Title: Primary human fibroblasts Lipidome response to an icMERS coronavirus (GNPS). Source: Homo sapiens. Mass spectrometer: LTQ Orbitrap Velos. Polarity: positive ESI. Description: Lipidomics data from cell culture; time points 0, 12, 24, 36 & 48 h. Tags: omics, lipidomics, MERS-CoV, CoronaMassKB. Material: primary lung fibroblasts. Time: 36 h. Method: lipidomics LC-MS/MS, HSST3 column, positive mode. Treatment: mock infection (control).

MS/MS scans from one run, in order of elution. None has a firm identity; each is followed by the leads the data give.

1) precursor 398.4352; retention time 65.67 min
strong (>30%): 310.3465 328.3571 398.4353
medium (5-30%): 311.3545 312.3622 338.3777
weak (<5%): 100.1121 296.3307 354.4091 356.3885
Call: The ion is C26H56NO+. A better scan would help confirm this. (p = 0.96).
Fragment ions: m/z 310.3465 C21H44N+ (loss of C5H12O) | m/z 312.3622 C21H46N+ (loss of C5H10O) | m/z 328.3571 C21H46NO+ (loss of C5H10) | m/z 338.3777 C23H48N+ (loss of C3H8O) | m/z 398.4353 C26H56NO+ precursor

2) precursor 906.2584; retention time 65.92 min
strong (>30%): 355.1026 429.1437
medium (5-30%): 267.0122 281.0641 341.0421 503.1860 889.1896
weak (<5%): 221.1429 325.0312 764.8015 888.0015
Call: Likely siloxane background ion. A better scan would help confirm this. (p = 0.93)

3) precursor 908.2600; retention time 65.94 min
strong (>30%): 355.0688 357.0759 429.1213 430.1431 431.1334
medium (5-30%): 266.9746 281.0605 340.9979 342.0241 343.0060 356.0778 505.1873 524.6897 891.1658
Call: Likely siloxane background ion. A better scan would help confirm this. (p = 0.93)

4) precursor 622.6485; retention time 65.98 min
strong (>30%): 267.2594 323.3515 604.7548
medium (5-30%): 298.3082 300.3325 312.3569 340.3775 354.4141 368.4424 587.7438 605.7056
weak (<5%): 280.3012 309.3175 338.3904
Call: The ion is C41H84NO2+. A better scan would help confirm this.

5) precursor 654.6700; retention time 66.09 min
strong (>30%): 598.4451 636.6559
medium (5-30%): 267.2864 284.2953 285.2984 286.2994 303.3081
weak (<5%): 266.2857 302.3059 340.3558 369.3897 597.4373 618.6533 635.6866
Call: Likely inorganic or metal-containing ion. A better scan would help confirm this. (p = 0.61)

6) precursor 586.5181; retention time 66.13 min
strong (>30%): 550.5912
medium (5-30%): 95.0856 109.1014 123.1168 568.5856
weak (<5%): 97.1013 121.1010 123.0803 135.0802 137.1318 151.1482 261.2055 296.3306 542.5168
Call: Low-mass fragments fit 123.1168 C9H15+, 109.1014 C8H13+, 95.0856 C7H11+.

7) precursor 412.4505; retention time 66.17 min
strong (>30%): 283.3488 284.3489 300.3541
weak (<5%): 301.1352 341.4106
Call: The ion is C27H58NO+. A better scan would help confirm this. Some main peaks are unassigned, so the spectrum may be mixed.

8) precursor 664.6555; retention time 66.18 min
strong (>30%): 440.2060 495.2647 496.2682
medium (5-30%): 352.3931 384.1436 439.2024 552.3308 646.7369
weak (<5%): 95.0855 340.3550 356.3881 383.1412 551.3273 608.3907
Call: Ion formula probably C43H86NO3+. Some main peaks are unassigned, so the spectrum may be mixed.

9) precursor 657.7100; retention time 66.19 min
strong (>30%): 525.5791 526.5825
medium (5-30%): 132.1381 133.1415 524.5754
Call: Likely inorganic or metal-containing ion. (p = 0.80)

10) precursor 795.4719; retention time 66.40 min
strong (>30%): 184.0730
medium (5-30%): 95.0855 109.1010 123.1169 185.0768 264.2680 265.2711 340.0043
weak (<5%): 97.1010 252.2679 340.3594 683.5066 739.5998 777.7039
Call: Low-mass fragments fit 123.1169 C9H15+, 109.1010 C8H13+, 95.0855 C7H11+.

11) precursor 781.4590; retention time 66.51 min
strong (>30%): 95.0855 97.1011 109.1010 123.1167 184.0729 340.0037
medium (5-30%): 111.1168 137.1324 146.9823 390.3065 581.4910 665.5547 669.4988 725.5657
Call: Low-mass fragments fit 137.1324 C10H17+, 123.1167 C9H15+, 111.1168 C8H15+, 109.1010 C8H13+, 97.1011 C7H13+, 95.0855 C7H11+.

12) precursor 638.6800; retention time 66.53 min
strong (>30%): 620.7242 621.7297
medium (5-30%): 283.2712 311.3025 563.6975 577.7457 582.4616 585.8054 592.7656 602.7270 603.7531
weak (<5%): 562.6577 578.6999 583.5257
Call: Ion formula probably C42H88NO2+. A better scan would help confirm this.

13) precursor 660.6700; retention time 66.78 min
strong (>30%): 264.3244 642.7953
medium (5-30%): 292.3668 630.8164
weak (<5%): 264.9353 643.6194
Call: The ion is C44H86NO2+. A better scan would help confirm this. Some main peaks are unassigned, so the spectrum may be mixed.

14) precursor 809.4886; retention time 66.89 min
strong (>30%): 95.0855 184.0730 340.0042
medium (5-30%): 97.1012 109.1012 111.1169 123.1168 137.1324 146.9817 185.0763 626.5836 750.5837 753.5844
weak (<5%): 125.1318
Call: Low-mass fragments fit 137.1324 C10H17+, 123.1168 C9H15+, 111.1169 C8H15+, 109.1012 C8H13+, 97.1012 C7H13+, 95.0855 C7H11+.

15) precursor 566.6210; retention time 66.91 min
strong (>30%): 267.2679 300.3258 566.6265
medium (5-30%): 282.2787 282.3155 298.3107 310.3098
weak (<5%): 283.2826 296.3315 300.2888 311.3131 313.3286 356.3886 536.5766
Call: Tentative formulas, best first: C38H80NO+ (73% of fragment height).

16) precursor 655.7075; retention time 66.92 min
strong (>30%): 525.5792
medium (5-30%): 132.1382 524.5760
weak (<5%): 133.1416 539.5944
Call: Likely inorganic or metal-containing ion. (p = 0.80)

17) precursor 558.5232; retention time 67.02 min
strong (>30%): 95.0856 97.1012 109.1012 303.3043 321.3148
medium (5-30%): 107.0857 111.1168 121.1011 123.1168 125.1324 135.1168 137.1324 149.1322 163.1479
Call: Ion formula probably C37H68NO2+. (p = 0.70).
Fragment ions: m/z 95.0856 C7H11+ | m/z 97.1012 C7H13+ | m/z 107.0857 C8H11+ | m/z 109.1012 C8H13+ | m/z 111.1168 C8H15+ | m/z 121.1011 C9H13+ | m/z 123.1168 C9H15+ | m/z 125.1324 C9H17+ | m/z 135.1168 C10H15+ | m/z 137.1324 C10H17+ | m/z 149.1322 C11H17+ | m/z 163.1479 C12H19+ | m/z 303.3043 C22H39+ | m/z 321.3148 C22H41O+

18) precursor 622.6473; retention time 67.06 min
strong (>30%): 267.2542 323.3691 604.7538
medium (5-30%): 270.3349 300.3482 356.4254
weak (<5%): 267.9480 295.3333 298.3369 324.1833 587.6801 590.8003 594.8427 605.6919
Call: Ion formula probably C41H84NO2+. A better scan would help confirm this. (p = 0.84).
Fragment ions: m/z 323.3691 C23H47+

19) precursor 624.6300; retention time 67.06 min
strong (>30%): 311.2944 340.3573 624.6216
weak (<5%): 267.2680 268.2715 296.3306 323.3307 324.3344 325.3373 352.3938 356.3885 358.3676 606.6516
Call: Tentative formulas, best first: C40H82NO3+ (74% of fragment height). Top candidate: [M+H]+ of C40H81NO3. Under C40H82NO3+: fragments: 358.3676 C22H48NO2+, 340.3573 C22H46NO+, 311.2944 C20H39O2+, 267.2680 C18H35O+.

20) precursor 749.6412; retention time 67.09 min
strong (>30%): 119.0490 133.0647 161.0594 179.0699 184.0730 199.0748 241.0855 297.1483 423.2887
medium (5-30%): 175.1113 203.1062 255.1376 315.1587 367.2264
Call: Tentative formulas, best first: C43H90O7P+ (97% of fragment height).

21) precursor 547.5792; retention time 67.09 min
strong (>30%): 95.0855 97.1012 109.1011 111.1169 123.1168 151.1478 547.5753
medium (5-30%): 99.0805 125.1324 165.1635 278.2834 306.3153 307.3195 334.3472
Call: Low-mass fragments fit 165.1635 C12H21+, 151.1478 C11H19+, 125.1324 C9H17+, 123.1168 C9H15+, 111.1169 C8H15+, 109.1011 C8H13+, 97.1012 C7H13+, 95.0855 C7H11+. Tentative formulas, best first: C38H75O+ (81% of fragment height).

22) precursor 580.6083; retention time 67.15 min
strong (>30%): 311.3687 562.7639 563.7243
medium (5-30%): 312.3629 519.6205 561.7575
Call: Likely inorganic or metal-containing ion. A better scan would help confirm this. (p = 0.77)

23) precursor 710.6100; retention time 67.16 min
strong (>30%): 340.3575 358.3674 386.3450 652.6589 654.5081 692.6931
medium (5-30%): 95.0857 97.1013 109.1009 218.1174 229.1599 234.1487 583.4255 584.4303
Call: Low-mass fragments fit 109.1009 C8H13+, 97.1013 C7H13+, 95.0857 C7H11+.

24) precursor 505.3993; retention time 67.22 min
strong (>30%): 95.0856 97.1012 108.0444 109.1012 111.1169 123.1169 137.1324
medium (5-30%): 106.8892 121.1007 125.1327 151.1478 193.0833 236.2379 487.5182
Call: Tentative formulas, best first: C30H53N2O4+ (85% of fragment height). Top candidate: [M+H]+ of C30H52N2O4. Under C30H53N2O4+: fragment formulas: 236.2379 C16H30N+, 151.1478 C11H19+, 137.1324 C10H17+, 125.1327 C9H17+, 123.1169 C9H15+, 121.1007 C9H13+, 111.1169 C8H15+, 109.1012 C8H13+, 108.0444 C6H6NO+, 97.1012 C7H13+, 95.0856 C7H11+.

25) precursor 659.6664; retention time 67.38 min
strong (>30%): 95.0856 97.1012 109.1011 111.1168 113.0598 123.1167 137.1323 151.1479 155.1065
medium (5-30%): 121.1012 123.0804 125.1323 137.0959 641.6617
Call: Tentative formulas, best first: C45H87O2+ (100% of fragment height). Under C45H87O2+: main product ions: 641.6617 C45H85O+, 155.1065 C9H15O2+, 151.1479 C11H19+, 137.1323 C10H17+, 137.0959 C9H13O+, 125.1323 C9H17+, 123.1167 C9H15+, 123.0804 C8H11O+, 121.1012 C9H13+, 113.0598 C6H9O2+, 111.1168 C8H15+, 109.1011 C8H13+, 97.1012 C7H13+, 95.0856 C7H11+.

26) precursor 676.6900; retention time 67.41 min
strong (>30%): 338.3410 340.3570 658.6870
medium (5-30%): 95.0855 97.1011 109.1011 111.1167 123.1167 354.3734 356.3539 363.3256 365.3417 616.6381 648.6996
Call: Low-mass fragments fit 123.1167 C9H15+, 111.1167 C8H15+, 109.1011 C8H13+, 97.1011 C7H13+, 95.0855 C7H11+.

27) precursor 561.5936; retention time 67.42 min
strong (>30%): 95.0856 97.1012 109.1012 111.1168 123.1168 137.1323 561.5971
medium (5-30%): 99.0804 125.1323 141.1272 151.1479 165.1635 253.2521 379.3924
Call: Ion formula probably C39H77O+. (p = 0.57).
Fragment ions: m/z 95.0856 C7H11+ | m/z 97.1012 C7H13+ | m/z 99.0804 C6H11O+ | m/z 109.1012 C8H13+ | m/z 111.1168 C8H15+ | m/z 123.1168 C9H15+ | m/z 125.1323 C9H17+ | m/z 137.1323 C10H17+ | m/z 141.1272 C9H17O+ | m/z 151.1479 C11H19+ | m/z 165.1635 C12H21+ | m/z 253.2521 C17H33O+ | m/z 379.3924 C26H51O+ (loss of C13H26) | m/z 561.5971 C39H77O+ precursor
Structure candidates for C39H76O [M+H]+, most likely first: nonatriacont-30-en-2-one, CCCCCCCCC=CCCCCCCCCCCCCCCCCCCCCCCCCCCCC(C)=O 35% | other 65%

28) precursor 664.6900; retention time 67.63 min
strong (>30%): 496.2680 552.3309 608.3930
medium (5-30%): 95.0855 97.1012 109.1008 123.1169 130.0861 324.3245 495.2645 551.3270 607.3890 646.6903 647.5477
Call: Low-mass fragments fit 123.1169 C9H15+, 109.1008 C8H13+, 97.1012 C7H13+, 95.0855 C7H11+.

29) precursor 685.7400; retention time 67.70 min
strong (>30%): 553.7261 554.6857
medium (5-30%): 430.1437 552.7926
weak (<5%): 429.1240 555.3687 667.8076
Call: Likely inorganic or metal-containing ion. A better scan would help confirm this. (p = 0.63)
